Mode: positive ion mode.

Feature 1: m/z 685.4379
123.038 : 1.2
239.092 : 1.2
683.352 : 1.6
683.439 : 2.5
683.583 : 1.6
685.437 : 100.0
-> The ion is C42H63NaO4P+. This ion alone may not settle the call. It comes off at 11.9 min.

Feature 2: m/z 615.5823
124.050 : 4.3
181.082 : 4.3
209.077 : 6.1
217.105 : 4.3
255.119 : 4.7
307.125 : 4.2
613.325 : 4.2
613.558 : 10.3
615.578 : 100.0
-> Likely inorganic or metal-containing ion. A better scan would help confirm this. Estimated probability 0.77. It comes off at 12.0 min.

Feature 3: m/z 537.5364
254.244 : 1.1
281.295 : 18.0 <C18H37N2+>
282.280 : 100.0 <C18H36NO+>
283.283 : 23.4
284.283 : 2.3
299.306 : 23.7 <C18H39N2O+>
300.309 : 4.8
535.324 : 1.4
537.537 : 2.9 <C34H69N2O2+ precursor>
-> [M+H]+ of C34H68N2O2; a weak lead is N-[2-(hexadecanoylamino)ethyl]hexadecanamide, CCCCCCCCCCCCCCCC(=O)NCCNC(=O)CCCCCCCCCCCCCCC or something close to it. Estimated probability 0.68. It comes off at 12.0 min.
Ranked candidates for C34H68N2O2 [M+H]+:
N-[2-(hexadecanoylamino)ethyl]hexadecanamide, CCCCCCCCCCCCCCCC(=O)NCCNC(=O)CCCCCCCCCCCCCCC: 0.68
none of these: 0.32

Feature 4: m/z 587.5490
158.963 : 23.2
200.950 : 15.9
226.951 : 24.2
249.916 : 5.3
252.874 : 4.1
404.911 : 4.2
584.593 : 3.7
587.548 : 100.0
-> Likely inorganic or metal-containing ion. Estimated probability 0.80. It comes off at 13.2 min.

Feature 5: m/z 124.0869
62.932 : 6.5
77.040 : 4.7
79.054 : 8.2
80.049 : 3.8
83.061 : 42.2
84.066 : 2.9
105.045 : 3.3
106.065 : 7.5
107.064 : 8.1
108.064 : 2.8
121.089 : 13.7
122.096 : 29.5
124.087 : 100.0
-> The ion is C6H10N3+. It comes off at 13.2 min.

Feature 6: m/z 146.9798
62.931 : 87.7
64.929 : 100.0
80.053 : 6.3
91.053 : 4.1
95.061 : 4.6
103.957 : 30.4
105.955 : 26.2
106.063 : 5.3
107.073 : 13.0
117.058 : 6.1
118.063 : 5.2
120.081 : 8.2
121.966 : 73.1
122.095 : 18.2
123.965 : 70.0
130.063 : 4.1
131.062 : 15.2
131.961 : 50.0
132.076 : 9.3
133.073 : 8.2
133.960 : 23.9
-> Likely inorganic or metal-containing ion. Estimated probability 0.80. It comes off at 13.2 min.

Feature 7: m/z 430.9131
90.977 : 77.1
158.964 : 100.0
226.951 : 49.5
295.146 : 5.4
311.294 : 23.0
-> Likely inorganic or metal-containing ion. Estimated probability 0.80. It comes off at 13.2 min.

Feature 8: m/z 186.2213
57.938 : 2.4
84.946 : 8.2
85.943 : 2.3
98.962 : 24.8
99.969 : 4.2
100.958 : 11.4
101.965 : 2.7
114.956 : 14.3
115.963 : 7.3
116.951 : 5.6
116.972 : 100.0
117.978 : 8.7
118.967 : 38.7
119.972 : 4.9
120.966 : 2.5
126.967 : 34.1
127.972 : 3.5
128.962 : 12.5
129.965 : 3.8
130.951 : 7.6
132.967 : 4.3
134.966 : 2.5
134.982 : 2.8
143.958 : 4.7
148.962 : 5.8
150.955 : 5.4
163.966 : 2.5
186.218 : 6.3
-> Ion formula probably C12H28N+. This spectrum alone may not be enough to confirm it. Much of the strong signal is not assigned to this ion. It comes off at 13.2 min.

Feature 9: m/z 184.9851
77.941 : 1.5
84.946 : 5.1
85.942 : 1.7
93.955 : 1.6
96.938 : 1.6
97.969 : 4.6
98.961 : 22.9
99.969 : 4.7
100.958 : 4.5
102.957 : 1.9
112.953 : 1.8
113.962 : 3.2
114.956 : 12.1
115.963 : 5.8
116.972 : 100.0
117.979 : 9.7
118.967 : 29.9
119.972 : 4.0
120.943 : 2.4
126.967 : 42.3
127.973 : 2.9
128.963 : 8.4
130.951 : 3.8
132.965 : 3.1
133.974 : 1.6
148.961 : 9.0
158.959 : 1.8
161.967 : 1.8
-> Likely inorganic or metal-containing ion. Estimated probability 0.80. It comes off at 13.2 min.

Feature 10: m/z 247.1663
83.062 : 7.1
84.961 : 4.0
124.087 : 100.0 <C6H10N3+>
125.091 : 10.9
135.969 : 6.6
148.086 : 37.0 <C8H10N3+ (C4H9N3 lost)>
149.088 : 4.4
165.113 : 9.3 <C8H13N4+ (C4H6N2 lost)>
189.119 : 7.5
208.884 : 4.8
-> Ion formula probably C12H19N6+. Estimated probability 0.74. It comes off at 13.2 min.

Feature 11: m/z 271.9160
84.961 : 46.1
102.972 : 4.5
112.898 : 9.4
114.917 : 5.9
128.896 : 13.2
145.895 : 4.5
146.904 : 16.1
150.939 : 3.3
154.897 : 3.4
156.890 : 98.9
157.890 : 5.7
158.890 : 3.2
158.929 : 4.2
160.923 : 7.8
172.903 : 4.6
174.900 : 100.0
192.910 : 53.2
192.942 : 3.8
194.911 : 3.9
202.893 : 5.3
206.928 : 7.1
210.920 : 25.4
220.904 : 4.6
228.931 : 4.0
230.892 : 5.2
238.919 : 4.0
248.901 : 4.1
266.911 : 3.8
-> Likely inorganic or metal-containing ion. Estimated probability 0.80. It comes off at 13.3 min.

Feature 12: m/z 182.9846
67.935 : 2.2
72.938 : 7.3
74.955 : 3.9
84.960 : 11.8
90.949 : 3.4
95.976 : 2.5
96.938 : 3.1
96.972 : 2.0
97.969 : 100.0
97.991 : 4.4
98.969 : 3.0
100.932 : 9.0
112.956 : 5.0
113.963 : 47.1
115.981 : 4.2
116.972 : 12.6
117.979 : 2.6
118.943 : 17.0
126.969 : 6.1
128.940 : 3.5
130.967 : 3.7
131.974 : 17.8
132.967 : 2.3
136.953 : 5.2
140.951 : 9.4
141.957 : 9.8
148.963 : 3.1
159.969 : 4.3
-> Likely inorganic or metal-containing ion. Estimated probability 0.80. It comes off at 13.4 min.

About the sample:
Source: Homo sapiens
Mass spectrometer: maXis
Preparation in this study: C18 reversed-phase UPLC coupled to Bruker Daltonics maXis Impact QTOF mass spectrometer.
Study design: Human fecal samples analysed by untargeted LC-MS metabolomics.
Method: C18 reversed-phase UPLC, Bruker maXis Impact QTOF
Material: feces
Data set: ONR - Human- QTOF
Keywords: human, fecal
